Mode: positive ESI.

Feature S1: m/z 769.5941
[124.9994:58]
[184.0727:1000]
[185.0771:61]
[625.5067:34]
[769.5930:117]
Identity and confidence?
Probably PC O-36:4, C44H82NO7P, as [M+H]+. The selected precursor is its M+1 isotope peak. Confidence 0.82. Retention time: 756 s.

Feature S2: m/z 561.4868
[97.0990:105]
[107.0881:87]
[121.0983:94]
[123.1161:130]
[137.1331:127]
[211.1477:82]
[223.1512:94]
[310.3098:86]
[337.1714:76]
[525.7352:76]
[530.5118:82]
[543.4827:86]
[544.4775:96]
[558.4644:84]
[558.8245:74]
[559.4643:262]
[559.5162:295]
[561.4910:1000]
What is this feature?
Fragments with one fitting formula: 123.1161 C9H15+. Retention time: 758 s.

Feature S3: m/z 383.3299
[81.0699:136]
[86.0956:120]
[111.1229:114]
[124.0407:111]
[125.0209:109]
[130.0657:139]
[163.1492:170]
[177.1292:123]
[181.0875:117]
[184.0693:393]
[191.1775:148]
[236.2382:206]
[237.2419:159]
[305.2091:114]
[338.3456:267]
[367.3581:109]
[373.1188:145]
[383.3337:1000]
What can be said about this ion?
Fragments with one fitting formula: 86.0956 C5H12N+, 81.0699 C6H9+. Retention time: 758 s.

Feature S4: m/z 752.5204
[124.9990:66] [C2H6O4P+]
[146.9814:104]
[184.0730:1000] [C5H15NO4P+]
[359.2543:32]
[547.4666:37]
[569.4585:53]
[749.5134:30]
[752.5215:198] [C42H75NO8P+ precursor]
Which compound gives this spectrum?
C42H75NO8P+; most likely C42H74NO8P as [M+H]+. No structure assigned. A better scan would help confirm this. Confidence 0.78. Retention time: 761 s.

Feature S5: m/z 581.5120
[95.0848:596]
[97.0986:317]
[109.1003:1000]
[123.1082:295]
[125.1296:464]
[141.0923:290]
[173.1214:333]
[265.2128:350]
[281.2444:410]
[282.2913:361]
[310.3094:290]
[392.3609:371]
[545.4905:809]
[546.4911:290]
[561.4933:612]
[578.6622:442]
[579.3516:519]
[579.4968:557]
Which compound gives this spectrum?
Losses from the precursor: 2 H2O to 545.4905. Fragments with one fitting formula: 109.1003 C8H13+, 95.0848 C7H11+. Retention time: 763 s.

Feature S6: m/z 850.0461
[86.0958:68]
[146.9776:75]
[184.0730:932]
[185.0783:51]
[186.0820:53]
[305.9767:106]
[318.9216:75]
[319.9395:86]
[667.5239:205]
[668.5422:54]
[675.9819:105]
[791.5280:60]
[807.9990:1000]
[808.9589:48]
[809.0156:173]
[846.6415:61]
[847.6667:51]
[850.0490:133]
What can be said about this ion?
Losses from the precursor: C3H6 to 807.9990. Fragments with one fitting formula: 86.0958 C5H12N+. Retention time: 788 s.

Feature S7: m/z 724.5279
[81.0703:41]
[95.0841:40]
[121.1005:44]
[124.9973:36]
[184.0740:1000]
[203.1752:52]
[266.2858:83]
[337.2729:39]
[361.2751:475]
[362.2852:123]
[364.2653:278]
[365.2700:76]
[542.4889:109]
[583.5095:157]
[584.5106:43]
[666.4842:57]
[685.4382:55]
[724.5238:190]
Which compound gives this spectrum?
The ion is C41H75NO7P+. A better scan would help confirm this. Retention time: 807 s.

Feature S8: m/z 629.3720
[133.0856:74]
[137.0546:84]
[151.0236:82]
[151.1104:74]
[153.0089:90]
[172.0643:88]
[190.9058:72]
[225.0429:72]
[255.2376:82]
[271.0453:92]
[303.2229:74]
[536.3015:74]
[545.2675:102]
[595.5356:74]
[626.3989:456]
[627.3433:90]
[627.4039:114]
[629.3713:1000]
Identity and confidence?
Fragments with one fitting formula: 133.0856 C6H13O3+. Retention time: 808 s.

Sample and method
Organism or sample type: Homo sapiens
Instrument: maXis 4G
Preparation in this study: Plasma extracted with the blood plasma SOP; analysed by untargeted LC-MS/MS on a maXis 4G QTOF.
Clinical group: liver cirrhosis
Material: blood plasma
Project: Nobel twin study blood plasma
